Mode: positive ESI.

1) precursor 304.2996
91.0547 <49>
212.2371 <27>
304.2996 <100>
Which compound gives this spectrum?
[M]+ of C21H38N: Benzododecinium, CCCCCCCCCCCC[N+](C)(C)Cc1ccccc1, or an isomer much like it. Likely class: Benzene and substituted derivatives. Estimated probability 0.97. tR 10.0 min.
Possible structures for C21H38N [M]+ (probability): Benzododecinium, CCCCCCCCCCCC[N+](C)(C)Cc1ccccc1, p=0.97 | other, p=0.03

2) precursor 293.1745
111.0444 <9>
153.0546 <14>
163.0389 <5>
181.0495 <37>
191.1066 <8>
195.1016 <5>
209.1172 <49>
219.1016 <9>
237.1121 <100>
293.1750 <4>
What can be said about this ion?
Mass differences fit C4H8 to 237.1121. Ion C17H25O4+, likely [M+H]+ of C17H24O4; structure open. Estimated probability 0.84. tR 10.0 min.

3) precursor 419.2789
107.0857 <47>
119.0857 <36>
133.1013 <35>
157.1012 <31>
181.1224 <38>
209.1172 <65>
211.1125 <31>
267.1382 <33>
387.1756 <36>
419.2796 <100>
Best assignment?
Main product ions: 209.1172 C12H17O3+, 181.1224 C11H17O2+, 107.0857 C8H11+. Ion formula probably C25H39O5+. Estimated probability 0.85. tR 10.1 min.

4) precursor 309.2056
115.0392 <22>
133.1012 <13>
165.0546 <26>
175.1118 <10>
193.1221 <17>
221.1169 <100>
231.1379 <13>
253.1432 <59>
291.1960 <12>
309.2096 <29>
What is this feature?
Mass differences fit H2O to 291.1960, C4H8 to 253.1432. Ion C18H29O4+, likely [M+H]+ of C18H28O4; structure open. Estimated probability 0.87. tR 10.1 min.

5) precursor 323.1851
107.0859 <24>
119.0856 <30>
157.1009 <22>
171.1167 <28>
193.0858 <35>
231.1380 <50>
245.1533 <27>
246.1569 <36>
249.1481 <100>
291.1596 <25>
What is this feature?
Mass differences fit CH4O to 291.1596. Ion formula C18H27O5+; adduct and structure open. Estimated probability 0.99. tR 10.1 min.

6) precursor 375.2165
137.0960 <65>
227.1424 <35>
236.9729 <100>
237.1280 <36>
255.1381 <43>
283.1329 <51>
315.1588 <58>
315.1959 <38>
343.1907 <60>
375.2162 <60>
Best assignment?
Mass differences fit CH4O to 343.1907, C2H4O2 to 315.1959. Ion formula C22H31O5+; adduct and structure open. Estimated probability 1.00. tR 10.1 min.

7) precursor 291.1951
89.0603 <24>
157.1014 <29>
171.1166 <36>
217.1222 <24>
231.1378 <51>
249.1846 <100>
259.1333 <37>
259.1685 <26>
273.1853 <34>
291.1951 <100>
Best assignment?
Mass differences fit H2O to 273.1853, C2H2O to 249.1846. Fragments: 231.1378 C15H19O2+, 171.1166 C13H15+. Ion formula C18H27O3+; adduct and structure open. Estimated probability 1.00. tR 10.1 min.

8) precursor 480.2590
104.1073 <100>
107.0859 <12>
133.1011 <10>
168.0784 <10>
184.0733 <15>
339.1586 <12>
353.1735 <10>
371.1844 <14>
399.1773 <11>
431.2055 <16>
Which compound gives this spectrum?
Ion formula probably C25H38NO8+. A better scan would help confirm this. Estimated probability 0.83. tR 10.1 min.

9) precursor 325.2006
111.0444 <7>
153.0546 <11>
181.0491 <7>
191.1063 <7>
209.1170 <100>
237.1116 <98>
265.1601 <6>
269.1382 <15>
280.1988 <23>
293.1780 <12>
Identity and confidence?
Mass differences fit C4H8 to 269.1382. Ion C18H29O5+, likely [M+H]+ of C18H28O5; structure open. tR 10.1 min.

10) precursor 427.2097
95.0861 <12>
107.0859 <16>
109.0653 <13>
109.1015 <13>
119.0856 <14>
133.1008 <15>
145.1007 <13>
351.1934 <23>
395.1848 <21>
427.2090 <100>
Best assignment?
Mass differences fit CH4O to 395.1848. Ion formula probably C23H32NaO6+. Another ion of the same compound would help confirm this. Estimated probability 0.78. tR 10.2 min.

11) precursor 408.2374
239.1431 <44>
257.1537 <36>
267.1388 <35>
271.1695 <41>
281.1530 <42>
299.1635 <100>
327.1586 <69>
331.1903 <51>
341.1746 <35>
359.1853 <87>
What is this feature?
Ion C22H34NO6+, likely [M+NH4]+ of C22H30O6; structure open. Estimated probability 0.99. tR 10.2 min.

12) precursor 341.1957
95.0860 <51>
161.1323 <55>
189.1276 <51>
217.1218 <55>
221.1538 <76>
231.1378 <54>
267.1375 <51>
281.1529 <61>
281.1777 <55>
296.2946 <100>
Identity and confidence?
Mass differences fit C6H12O6 to 161.1323. Ion formula probably C18H29O6+. Estimated probability 0.52. tR 10.2 min.

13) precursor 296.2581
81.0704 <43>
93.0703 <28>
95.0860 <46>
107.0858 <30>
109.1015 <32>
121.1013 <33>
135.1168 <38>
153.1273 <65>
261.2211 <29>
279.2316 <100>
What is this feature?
Mass differences fit NH3 to 279.2316, H2O + NH3 to 261.2211. Ion formula C18H34NO2+; adduct and structure open. Estimated probability 1.00. tR 10.3 min.

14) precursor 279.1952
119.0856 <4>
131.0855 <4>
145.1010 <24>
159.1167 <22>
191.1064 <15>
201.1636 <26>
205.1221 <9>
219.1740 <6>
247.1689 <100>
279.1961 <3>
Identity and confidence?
Mass differences fit CH4O to 247.1689. Assigned ions: 201.1636 C15H21+, 145.1010 C11H13+. Ion formula C17H27O3+; adduct and structure open. tR 10.3 min.

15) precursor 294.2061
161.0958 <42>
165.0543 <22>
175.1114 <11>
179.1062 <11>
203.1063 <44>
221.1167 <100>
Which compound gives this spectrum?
Ion formula C17H28NO3+; adduct and structure open. A better scan would help confirm this. tR 10.3 min.

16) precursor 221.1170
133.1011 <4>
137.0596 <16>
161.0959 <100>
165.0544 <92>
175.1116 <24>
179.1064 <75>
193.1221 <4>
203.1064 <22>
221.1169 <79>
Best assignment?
Mass differences fit C2H2O to 179.1064, CH2O2 to 175.1116, C4H8 to 165.0544, C2H4O2 to 161.0959. Ion C13H17O3+, likely [M+H]+ of C13H16O3; structure open. Estimated probability 0.82. tR 10.3 min.
Possible structures for C13H16O3 [M+H]+ (probability): CC(=O)C=CC12OC1(C)C=CC(=O)C2(C)C, p=0.29 | 7-tert-butyl-1-oxaspiro[4.5]deca-6,9-diene-2,8-dione, CC(C)(C)C1=CC2(C=CC1=O)CCC(=O)O2, p=0.05 | other, p=0.66

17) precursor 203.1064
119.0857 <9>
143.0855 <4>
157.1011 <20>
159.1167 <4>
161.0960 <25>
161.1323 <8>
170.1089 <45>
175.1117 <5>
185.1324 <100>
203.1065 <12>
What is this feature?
Mass differences fit C2H2O to 161.0960, CH2O2 to 157.1011. Ion formula C13H15O2+; adduct and structure open. tR 10.4 min.

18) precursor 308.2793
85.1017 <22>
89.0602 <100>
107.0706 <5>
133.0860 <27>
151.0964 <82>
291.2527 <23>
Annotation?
Mass differences fit NH3 to 291.2527. Assigned ions: 151.0964 C6H15O4+, 85.1017 C6H13+. Tentatively 2-[2-(2-decoxyethoxy)ethoxy]ethanol, CCCCCCCCCCOCCOCCOCCO or a related isomer (C16H34O4, [M+NH4]+). Likely class: Organooxygen compounds. Estimated probability 0.56. tR 10.4 min.
Possible structures for C16H34O4 [M+NH4]+ (probability): 2-[2-(2-decoxyethoxy)ethoxy]ethanol, CCCCCCCCCCOCCOCCOCCO, p=0.56 | 2-[2-[2-(8-methylnonoxy)ethoxy]ethoxy]ethanol, CC(C)CCCCCCCOCCOCCOCCO, p=0.11 | other, p=0.33

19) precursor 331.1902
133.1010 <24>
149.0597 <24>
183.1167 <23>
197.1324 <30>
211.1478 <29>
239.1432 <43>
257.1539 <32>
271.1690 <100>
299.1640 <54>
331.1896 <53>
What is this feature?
Mass differences fit CH4O to 299.1640, C2H4O2 to 271.1690. Main product ions: 299.1640 C19H23O3+, 257.1539 C17H21O2+, 239.1432 C17H19O+, 197.1324 C15H17+. Ion formula C20H27O4+; adduct and structure open. Estimated probability 1.00. tR 10.4 min.

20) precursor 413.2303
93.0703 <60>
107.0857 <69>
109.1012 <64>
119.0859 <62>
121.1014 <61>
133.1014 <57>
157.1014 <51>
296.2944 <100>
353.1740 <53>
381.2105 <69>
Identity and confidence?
Ion formula probably C25H33O5+. Another ion of the same compound would help confirm this. Estimated probability 0.69. tR 10.4 min.

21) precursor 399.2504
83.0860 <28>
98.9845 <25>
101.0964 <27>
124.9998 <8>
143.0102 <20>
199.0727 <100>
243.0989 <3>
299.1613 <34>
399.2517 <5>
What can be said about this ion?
Assigned ions: 199.0727 C6H16O5P+, 101.0964 C6H13O+, 83.0860 C6H11+. [M+H]+ of C18H39O7P, probably Tri(butoxyethyl)phosphate, CCCCOCCOP(=O)(OCCOCCCC)OCCOCCCC. Likely class: Organic phosphoric acids and derivatives. Estimated probability 0.90. tR 10.4 min.
Possible structures for C18H39O7P [M+H]+ (probability): Tri(butoxyethyl)phosphate, CCCCOCCOP(=O)(OCCOCCCC)OCCOCCCC, p=0.90 | other, p=0.10

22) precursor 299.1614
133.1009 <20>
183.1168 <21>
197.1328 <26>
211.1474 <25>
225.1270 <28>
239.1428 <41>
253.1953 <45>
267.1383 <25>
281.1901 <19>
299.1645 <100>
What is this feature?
No formula scored well. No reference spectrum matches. tR 10.4 min.

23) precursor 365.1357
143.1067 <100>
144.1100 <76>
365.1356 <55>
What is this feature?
Ion C20H22NaO5+, likely [M+Na]+ of C20H22O5; structure open. A better scan would help confirm this. Estimated probability 0.84. tR 10.4 min.

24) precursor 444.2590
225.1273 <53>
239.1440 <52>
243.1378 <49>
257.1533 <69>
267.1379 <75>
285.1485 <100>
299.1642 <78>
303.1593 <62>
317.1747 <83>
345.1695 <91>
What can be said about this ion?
Peaks explained: 345.1695 C20H25O5+, 317.1747 C19H25O4+, 299.1642 C19H23O3+, 225.1273 C16H17O+. Ion C22H38NO8+, likely [M+NH4]+ of C22H34O8; structure open. Estimated probability 0.98. tR 10.4 min.

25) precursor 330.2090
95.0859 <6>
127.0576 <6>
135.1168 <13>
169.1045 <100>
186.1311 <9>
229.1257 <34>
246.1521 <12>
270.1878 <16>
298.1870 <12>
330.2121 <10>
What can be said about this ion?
Mass differences fit C2H4O2 to 270.1878. Ion C17H32NO3S+, likely [M+H]+ of C17H31NO3S; structure open. Likely class: Carboxylic acids and derivatives. Estimated probability 0.89. tR 10.4 min.

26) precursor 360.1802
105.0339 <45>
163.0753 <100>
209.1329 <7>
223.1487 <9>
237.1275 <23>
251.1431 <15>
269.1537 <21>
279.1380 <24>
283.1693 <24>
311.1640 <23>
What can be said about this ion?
Fragment formulas: 163.0753 C10H11O2+, 105.0339 C7H5O+. [M+NH4]+ of C20H22O5; probably Di(propylene glycol) dibenzoate, CC(COCC(C)OC(=O)c1ccccc1)OC(=O)c1ccccc1 or a near isomer. Likely class: Benzene and substituted derivatives. Estimated probability 0.81. tR 10.5 min.
Possible structures for C20H22O5 [M+NH4]+ (probability): Di(propylene glycol) dibenzoate, CC(COCC(C)OC(=O)c1ccccc1)OC(=O)c1ccccc1, p=0.50 | 2-(2-benzoyloxypropoxy)propyl benzoate, CC(COC(=O)c1ccccc1)OCC(C)OC(=O)c1ccccc1, p=0.13 | 3-(3-benzoyloxypropoxy)propyl benzoate, O=C(OCCCOCCCOC(=O)c1ccccc1)c1ccccc1, p=0.12 | 2-(1-benzoyloxypropan-2-yloxy)propyl benzoate, CC(COC(=O)c1ccccc1)OC(C)COC(=O)c1ccccc1, p=0.08 | 3-(2-benzoyloxypropoxy)propyl benzoate, CC(COCCCOC(=O)c1ccccc1)OC(=O)c1ccccc1, p=0.05 | other, p=0.12

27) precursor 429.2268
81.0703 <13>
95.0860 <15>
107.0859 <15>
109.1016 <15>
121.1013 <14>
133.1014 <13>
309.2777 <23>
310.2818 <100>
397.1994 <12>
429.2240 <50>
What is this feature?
By mass alone: 121.1013 C9H13+, 109.1016 C8H13+, 107.0859 C8H11+, 95.0860 C7H11+, 81.0703 C6H9+. No formula scored well. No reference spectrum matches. tR 10.5 min.

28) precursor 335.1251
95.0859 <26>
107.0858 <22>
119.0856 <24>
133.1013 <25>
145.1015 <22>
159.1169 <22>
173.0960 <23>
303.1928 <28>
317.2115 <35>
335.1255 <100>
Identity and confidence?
Ion formula C19H20NaO4+; adduct and structure open. Another ion of the same compound would help confirm this. Estimated probability 0.95. tR 10.5 min.

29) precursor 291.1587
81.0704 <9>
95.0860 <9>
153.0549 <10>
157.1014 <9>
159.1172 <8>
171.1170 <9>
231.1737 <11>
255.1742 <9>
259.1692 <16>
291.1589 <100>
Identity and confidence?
Mass differences fit C5H8O4 to 159.1172. Ion C17H23O4+, likely [M+H]+ of C17H22O4; structure open. Estimated probability 0.92. tR 10.5 min.

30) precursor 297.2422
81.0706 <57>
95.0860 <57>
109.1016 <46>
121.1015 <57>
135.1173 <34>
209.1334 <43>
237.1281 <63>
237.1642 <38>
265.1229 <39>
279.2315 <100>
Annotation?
Ion formula C18H33O3+; adduct and structure open. Estimated probability 1.00. tR 10.5 min.

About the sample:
Source given for the study: environmental samples
Acquired on: Q Exactive
Setting: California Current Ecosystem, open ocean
Material: seawater dissolved organic matter
Extract: solid-phase extraction, PPL cartridge
Title: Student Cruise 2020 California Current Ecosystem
